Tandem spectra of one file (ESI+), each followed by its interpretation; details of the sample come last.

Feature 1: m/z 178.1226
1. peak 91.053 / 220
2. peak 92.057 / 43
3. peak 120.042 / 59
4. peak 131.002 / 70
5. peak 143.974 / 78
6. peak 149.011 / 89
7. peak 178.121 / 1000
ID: Composition C11H16NO+; not identified further. This scan alone may not settle the call. tR 3.3 min.

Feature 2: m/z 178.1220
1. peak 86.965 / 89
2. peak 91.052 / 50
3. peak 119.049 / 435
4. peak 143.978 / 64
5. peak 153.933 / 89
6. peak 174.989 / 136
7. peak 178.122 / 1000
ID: Best ion formula, uncertain: C11H16NO+. Confidence 0.80. tR 2.7 min.
Peak formulas, by exact mass: 119.049: C8H7O+ loss of C3H9N; 178.122: precursor

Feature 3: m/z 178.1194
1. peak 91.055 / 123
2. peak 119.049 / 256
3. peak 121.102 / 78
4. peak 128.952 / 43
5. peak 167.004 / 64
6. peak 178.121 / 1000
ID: Best ion formula, uncertain: C9H17NNaO+. This scan alone may not settle the call. tR 2.3 min.

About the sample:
Mass spectrometer: maXis
Study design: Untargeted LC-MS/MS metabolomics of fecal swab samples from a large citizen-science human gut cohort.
This injection: run type: blank
Title: AmericanGut3K dataset
